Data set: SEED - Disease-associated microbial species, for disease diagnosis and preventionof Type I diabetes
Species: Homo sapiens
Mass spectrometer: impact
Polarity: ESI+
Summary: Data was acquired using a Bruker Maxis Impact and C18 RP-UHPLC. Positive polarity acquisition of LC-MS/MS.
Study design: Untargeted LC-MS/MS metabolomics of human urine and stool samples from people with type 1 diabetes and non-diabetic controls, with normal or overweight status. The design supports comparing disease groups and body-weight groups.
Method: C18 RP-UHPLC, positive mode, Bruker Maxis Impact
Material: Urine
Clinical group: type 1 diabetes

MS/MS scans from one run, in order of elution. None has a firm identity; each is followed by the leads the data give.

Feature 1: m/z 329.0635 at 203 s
msms = [(76.0202,7),(84.0437,11,"C4H6NO+"),(85.0276,13,"C4H5O2+"),(88.0394,8,"C3H6NO2+"),(101.0179,3),(105.0028,7),(105.0349,4,"C7H5O+"),(107.0494,100,"C7H7O+"),(107.0819,3),(108.0528,5),(109.1025,4),(112.0404,4),(117.9781,6,"C3H4NS2+"),(118.0333,6,"C4H8NOS+"),(122.0278,44,"C3H8NO2S+"),(124.0216,3),(130.0502,52,"C5H8NO3+"),(144.0993,4),(146.0305,4),(147.0219,5),(149.0601,13,"C9H9O2+"),(149.0984,3),(151.1137,4),(153.1276,3),(163.9845,30,"C4H6NO2S2+"),(164.0385,13,"C5H10NO3S+"),(165.9798,3),(170.0600,10,"C11H8NO+"),(181.0087,4),(223.0265,3),(246.0465,11),(261.0807,5),(275.0694,3),(276.9443,3),(286.9294,4),(293.0819,3)]
Annotation?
Likely formula C13H16N2O4S2 ([M+H]+, ion C13H17N2O4S2+). A better scan would help confirm this.

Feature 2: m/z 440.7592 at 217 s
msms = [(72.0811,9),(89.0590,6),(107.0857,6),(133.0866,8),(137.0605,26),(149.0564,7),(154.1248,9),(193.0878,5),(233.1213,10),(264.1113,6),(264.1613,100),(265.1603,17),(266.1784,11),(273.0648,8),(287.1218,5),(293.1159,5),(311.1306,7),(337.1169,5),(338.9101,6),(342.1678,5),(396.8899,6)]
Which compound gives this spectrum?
Low-mass fragments fit 154.1248 C9H16NO+, 89.0590 C4H9O2+, 72.0811 C4H10N+.

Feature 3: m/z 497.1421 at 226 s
msms = [(133.0640,4),(205.0158,5),(233.0091,4),(275.1279,3),(293.1489,3),(298.0794,3),(301.1448,4),(303.0854,7),(321.1102,100,"C18H18NaO4+"),(321.2029,16),(322.1142,22),(322.2124,3),(323.0879,4),(323.1813,5),(331.1306,3),(339.1188,4,"C18H20NaO5+")]
Which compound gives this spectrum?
Likely formula C24H26O10 ([M+Na]+, ion C24H26NaO10+). Class: Lignan glycosides. This ion alone may not settle the call.

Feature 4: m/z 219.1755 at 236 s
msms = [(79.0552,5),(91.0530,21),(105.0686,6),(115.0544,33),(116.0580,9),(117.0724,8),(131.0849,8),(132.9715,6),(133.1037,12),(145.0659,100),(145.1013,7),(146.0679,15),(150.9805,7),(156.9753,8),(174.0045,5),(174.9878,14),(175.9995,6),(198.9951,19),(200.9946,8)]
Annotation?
Ion formula probably C15H23O+. Some main peaks are unassigned, so the spectrum may be mixed.

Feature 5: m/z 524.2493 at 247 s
msms = [(84.0811,10,"C5H10N+"),(102.0913,24,"C5H12NO+"),(107.0863,3),(123.0456,7,"C7H7O2+"),(141.0186,3),(149.0616,3),(163.0763,3),(203.0729,3),(226.1787,5,"C13H24NO2+"),(229.1274,2),(238.1810,6,"C14H24NO2+"),(250.9370,3),(275.2057,2),(288.1640,9),(289.1673,2),(293.2125,2),(327.1633,2),(329.2100,2),(330.2044,4),(333.2438,3),(337.1371,3),(344.1193,3),(345.1672,2),(346.1709,2),(346.2119,2),(347.1221,2),(347.1832,4),(348.2170,100,"C20H30NO4+"),(349.1716,3),(349.2204,23),(362.1281,4),(364.0708,3),(380.9010,2)]
What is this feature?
Likely formula C26H37NO10 ([M+H]+, ion C26H38NO10+).

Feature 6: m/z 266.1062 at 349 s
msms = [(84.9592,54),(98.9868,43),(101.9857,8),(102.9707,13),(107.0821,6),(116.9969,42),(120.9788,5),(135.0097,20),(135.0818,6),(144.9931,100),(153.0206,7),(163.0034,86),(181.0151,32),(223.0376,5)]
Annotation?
Reads as calcium adduct ion (CaC7H20N3O5+).
